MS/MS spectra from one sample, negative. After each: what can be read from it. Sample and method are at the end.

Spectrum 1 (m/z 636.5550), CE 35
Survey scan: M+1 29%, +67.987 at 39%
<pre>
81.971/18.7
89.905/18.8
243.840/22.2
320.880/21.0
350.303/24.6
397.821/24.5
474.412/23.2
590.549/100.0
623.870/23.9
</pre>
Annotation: Ion formula probably C39H74NO5-. (p = 0.74). Elutes at 514 s.
Annotated peaks: 350.303: C22H40NO2- | 474.412: C27H56NO5- (C12H18 lost) | 590.549: C38H72NO3- (CH2O2 lost)

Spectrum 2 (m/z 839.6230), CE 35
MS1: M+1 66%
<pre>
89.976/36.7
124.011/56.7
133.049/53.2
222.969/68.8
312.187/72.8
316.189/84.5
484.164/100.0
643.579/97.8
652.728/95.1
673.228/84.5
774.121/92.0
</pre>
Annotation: Ion formula probably C45H89N2NaO8P-. Another ion of the same compound would help confirm this. Elutes at 515 s.

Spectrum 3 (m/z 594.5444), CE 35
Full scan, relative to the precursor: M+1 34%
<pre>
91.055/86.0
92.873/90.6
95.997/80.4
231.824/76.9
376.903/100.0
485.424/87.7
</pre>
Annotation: Ion formula probably C37H72NO4-. Another ion of the same compound would help confirm this. Much of the strong signal is not assigned to this ion. Elutes at 516 s.

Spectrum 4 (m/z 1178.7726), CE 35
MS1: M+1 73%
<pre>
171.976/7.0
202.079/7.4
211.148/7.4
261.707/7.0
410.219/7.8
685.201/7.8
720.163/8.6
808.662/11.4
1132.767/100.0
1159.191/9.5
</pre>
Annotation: Ion formula probably C58H104N11O14-. (p = 0.55). Elutes at 517 s.
Annotated peaks: 211.148: C16H19- | 1132.767: C57H102N11O12- (CH2O2 lost)

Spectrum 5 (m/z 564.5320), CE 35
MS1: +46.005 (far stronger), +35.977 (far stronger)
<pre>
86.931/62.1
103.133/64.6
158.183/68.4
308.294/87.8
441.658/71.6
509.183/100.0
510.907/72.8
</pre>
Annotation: Ion formula probably C36H70NO3-. This scan alone may not settle the call. Much of the strong signal is not assigned to this ion. Elutes at 517 s.

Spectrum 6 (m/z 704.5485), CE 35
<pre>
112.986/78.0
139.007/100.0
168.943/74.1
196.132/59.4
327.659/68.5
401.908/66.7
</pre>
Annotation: Ion formula probably C40H75NNaO7-. Another ion of the same compound would help confirm this. Much of the strong signal is not assigned to this ion. Elutes at 517 s.

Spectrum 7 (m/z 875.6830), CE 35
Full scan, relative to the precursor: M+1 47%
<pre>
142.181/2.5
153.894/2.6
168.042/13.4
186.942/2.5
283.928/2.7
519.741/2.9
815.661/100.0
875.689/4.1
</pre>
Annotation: Likely the lipid SM 42:1;O3 (C47H95N2O7P, [M+HCOO]-). (p = 0.70). Elutes at 519 s.
Annotated peaks: 168.042: C4H11NO4P- | 815.661: C46H92N2O7P- (C2H4O2 lost) | 875.689: precursor

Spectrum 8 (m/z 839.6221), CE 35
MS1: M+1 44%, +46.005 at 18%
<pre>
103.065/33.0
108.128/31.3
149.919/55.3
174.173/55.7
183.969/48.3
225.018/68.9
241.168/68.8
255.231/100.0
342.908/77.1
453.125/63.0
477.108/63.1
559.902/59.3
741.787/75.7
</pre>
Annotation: Ion formula probably C45H89N2NaO8P-. Another ion of the same compound would help confirm this. Elutes at 519 s.

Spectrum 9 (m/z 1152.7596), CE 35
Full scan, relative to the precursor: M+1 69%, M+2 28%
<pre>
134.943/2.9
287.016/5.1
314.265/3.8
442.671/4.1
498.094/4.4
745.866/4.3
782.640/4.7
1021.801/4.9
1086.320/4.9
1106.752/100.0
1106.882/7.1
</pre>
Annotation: Ion formula probably C59H110NO20-. (p = 0.52). Elutes at 520 s.
Annotated peaks: 782.640: C42H88NO11- | 1106.752: C58H108NO18- (CH2O2 lost)

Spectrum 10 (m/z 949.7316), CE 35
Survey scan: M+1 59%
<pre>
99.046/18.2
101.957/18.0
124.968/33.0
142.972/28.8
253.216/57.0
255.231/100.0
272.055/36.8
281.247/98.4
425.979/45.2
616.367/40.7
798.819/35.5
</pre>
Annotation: Ion formula probably C63H97O6-. This scan alone may not settle the call. (p = 0.73). Elutes at 521 s.
Annotated peaks: 99.046: C5H7O2- | 253.216: C16H29O2- | 255.231: C16H31O2- | 281.247: C18H33O2-

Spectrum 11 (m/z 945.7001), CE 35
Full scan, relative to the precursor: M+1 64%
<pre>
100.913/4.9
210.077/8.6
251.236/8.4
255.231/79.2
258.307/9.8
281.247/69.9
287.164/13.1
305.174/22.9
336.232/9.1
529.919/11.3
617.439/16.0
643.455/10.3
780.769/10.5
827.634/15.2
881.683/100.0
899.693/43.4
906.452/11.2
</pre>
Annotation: Ion formula probably C56H97O11-. (p = 0.88). Elutes at 521 s.
Annotated peaks: 251.236: C17H31O- | 255.231: C16H31O2- | 281.247: C18H33O2- | 287.164: C18H23O3- | 305.174: C18H25O4- | 617.439: C37H61O7- | 643.455: C39H63O7- | 827.634: C51H87O8- (C5H10O3 lost) | 881.683: C55H93O8- (CH2O2 + H2O lost) | 899.693: C55H95O9- (CH2O2 lost)

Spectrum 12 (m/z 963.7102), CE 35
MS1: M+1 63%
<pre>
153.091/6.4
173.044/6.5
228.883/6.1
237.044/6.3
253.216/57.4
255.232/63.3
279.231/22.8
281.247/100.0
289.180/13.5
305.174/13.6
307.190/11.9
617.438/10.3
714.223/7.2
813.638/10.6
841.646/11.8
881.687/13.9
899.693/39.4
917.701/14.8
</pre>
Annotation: Ion formula probably C56H99O12-. (p = 0.58). Elutes at 522 s.
Annotated peaks: 153.091: C9H13O2- | 173.044: C7H9O5- | 253.216: C16H29O2- | 255.232: C16H31O2- | 279.231: C18H31O2- | 281.247: C18H33O2- | 289.180: C18H25O3- | 305.174: C18H25O4- | 307.190: C18H27O4- | 617.438: C37H61O7- | 841.646: C52H89O8- (C4H10O4 lost) | 881.687: C55H93O8- (CH6O4 lost) | 899.693: C55H95O9- (CH2O2 + H2O lost) | 917.701: C55H97O10- (CH2O2 lost)

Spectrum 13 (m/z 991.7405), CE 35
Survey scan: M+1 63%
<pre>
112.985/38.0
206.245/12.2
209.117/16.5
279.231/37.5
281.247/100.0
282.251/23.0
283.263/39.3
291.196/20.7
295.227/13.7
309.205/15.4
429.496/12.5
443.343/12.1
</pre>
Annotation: Ion formula probably C58H103O12-. Another ion of the same compound would help confirm this. (p = 0.50). Elutes at 522 s.
Annotated peaks: 209.117: C12H17O3- | 279.231: C18H31O2- | 281.247: C18H33O2- | 283.263: C18H35O2- | 291.196: C18H27O3- | 295.227: C18H31O3- | 309.205: C18H29O4-

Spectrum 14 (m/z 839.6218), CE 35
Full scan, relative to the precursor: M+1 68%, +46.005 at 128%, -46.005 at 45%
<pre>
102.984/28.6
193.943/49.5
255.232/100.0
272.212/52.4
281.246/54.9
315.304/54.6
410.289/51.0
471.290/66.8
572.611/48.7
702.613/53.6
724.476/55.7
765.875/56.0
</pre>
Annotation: Ion formula probably C45H89N2NaO8P-. Another ion of the same compound would help confirm this. (p = 0.58). Elutes at 522 s.
Annotated peaks: 255.232: C16H31O2- | 702.613: C41H85NO5P- (C4H4NNaO3 lost)

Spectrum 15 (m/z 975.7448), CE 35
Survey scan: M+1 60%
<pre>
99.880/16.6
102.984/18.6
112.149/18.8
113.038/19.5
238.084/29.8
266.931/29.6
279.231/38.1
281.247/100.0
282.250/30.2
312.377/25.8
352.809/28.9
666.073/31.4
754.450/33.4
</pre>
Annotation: Ion formula probably C65H99O6-. Much of the strong signal is not assigned to this ion. Elutes at 522 s.

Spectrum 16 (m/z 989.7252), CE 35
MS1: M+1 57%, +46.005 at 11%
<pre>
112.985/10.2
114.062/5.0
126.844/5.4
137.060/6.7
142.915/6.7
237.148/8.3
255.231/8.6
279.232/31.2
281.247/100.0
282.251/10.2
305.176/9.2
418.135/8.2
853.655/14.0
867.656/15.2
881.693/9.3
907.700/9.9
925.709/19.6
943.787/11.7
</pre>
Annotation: Ion formula probably C58H101O12-. Another ion of the same compound would help confirm this. (p = 0.56). Elutes at 522 s.
Annotated peaks: 137.060: C8H9O2- | 237.148: C14H21O3- | 255.231: C16H31O2- | 279.232: C18H31O2- | 281.247: C18H33O2- | 305.176: C18H25O4- | 853.655: C53H89O8- (C5H12O4 lost) | 867.656: C50H91O11- (C8H10O lost) | 881.693: C55H93O8- (C3H8O4 lost) | 907.700: C57H95O8- (CH6O4 lost) | 925.709: C57H97O9- (CH2O2 + H2O lost)

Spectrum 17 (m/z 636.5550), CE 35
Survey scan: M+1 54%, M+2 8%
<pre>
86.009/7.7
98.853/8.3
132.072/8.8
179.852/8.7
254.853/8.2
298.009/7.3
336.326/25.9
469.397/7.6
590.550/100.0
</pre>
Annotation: Ion formula probably C39H74NO5-. (p = 0.78). Elutes at 524 s.
Annotated peaks: 336.326: C22H42NO- | 590.550: C38H72NO3- (CH2O2 lost)

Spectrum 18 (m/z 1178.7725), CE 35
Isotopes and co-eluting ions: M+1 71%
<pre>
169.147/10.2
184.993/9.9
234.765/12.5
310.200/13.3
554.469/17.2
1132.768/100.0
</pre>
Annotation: Ion formula probably C58H104N11O14-. (p = 0.55). Elutes at 524 s.
Annotated peaks: 1132.768: C57H102N11O12- (CH2O2 lost)

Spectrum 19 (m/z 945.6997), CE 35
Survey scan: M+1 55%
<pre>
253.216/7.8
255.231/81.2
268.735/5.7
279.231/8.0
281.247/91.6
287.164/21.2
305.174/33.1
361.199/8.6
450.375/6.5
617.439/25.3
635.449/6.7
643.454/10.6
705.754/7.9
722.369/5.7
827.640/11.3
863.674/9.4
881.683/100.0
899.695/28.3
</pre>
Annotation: Ion formula probably C56H97O11-. (p = 0.88). Elutes at 524 s.
Annotated peaks: 253.216: C16H29O2- | 255.231: C16H31O2- | 279.231: C18H31O2- | 281.247: C18H33O2- | 287.164: C18H23O3- | 305.174: C18H25O4- | 361.199: C21H29O5- | 617.439: C37H61O7- | 635.449: C37H63O8- | 643.454: C39H63O7- | 827.640: C51H87O8- (C5H10O3 lost) | 863.674: C55H91O7- (CH6O4 lost) | 881.683: C55H93O8- (CH2O2 + H2O lost) | 899.695: C55H95O9- (CH2O2 lost)

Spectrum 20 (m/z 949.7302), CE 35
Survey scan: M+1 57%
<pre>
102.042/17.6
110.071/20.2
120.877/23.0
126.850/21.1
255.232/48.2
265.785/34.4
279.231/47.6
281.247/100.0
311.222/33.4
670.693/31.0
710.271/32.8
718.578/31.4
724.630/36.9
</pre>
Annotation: Ion formula probably C63H97O6-. Elutes at 525 s.
Annotated peaks: 255.232: C16H31O2- | 279.231: C18H31O2- | 281.247: C18H33O2- | 311.222: C18H31O4-

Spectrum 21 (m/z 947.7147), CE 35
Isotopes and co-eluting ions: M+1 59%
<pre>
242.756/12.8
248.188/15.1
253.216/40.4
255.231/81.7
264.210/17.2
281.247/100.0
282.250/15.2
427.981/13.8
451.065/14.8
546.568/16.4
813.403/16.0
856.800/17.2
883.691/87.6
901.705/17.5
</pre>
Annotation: Ion formula probably C56H99O11-. (p = 0.64). Elutes at 525 s.
Annotated peaks: 253.216: C16H29O2- | 255.231: C16H31O2- | 281.247: C18H33O2- | 901.705: C55H97O9- (CH2O2 lost)

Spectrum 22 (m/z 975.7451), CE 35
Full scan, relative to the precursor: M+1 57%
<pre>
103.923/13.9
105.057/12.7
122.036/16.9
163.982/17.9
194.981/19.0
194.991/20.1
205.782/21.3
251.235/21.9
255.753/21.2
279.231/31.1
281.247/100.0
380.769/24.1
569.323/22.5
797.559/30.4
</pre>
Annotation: Ion formula probably C65H99O6-. This scan alone may not settle the call. (p = 0.73). Elutes at 526 s.
Annotated peaks: 251.235: C17H31O- | 279.231: C18H31O2- | 281.247: C18H33O2- | 569.323: C37H45O5-

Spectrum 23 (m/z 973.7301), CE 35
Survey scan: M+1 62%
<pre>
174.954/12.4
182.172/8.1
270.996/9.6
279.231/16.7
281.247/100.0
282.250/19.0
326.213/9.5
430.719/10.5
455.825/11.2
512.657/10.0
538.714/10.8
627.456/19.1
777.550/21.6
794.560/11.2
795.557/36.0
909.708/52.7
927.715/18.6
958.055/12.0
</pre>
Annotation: Composition C58H101O11-; not identified further. This scan alone may not settle the call. (p = 0.94). Elutes at 526 s.
Annotated peaks: 279.231: C18H31O2- | 281.247: C18H33O2- | 627.456: C39H63O6- | 777.550: C45H77O10- (C13H24O lost) | 795.557: C45H79O11- (C13H22 lost) | 909.708: C57H97O8- (CH2O2 + H2O lost)

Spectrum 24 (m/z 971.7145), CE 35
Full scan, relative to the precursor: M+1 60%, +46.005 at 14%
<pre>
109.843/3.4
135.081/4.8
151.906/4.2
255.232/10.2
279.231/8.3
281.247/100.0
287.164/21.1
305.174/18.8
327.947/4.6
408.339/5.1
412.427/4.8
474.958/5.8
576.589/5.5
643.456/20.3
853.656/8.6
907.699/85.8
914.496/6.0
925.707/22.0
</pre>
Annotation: Ion formula probably C58H99O11-. (p = 0.82). Elutes at 526 s.
Annotated peaks: 135.081: C9H11O- | 255.232: C16H31O2- | 279.231: C18H31O2- | 281.247: C18H33O2- | 287.164: C18H23O3- | 305.174: C18H25O4- | 643.456: C39H63O7- | 853.656: C53H89O8- (C5H10O3 lost) | 907.699: C57H95O8- (CH2O2 + H2O lost) | 925.707: C57H97O9- (CH2O2 lost)

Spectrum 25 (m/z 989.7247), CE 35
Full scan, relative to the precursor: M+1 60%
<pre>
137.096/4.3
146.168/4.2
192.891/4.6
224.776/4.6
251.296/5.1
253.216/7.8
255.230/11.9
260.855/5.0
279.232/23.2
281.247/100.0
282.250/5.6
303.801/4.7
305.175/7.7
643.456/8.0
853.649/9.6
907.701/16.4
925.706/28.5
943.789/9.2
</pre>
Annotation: Ion formula probably C58H101O12-. Another ion of the same compound would help confirm this. (p = 0.62). Elutes at 526 s.
Annotated peaks: 137.096: C9H13O- | 253.216: C16H29O2- | 255.230: C16H31O2- | 279.232: C18H31O2- | 281.247: C18H33O2- | 305.175: C18H25O4- | 853.649: C53H89O8- (C5H12O4 lost) | 907.701: C57H95O8- (CH6O4 lost) | 925.706: C57H97O9- (CH2O2 + H2O lost)

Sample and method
Organism or sample type: Homo sapiens
Acquired on: Obitrap ID-X Tribrid
Sample: clinical group: deceased body donor; decomposition stage: Fresh; material: tibial bone; method: HILIC, negative ESI, metabolomics; time: 2-10 days (fresh, pre-placement)
Study: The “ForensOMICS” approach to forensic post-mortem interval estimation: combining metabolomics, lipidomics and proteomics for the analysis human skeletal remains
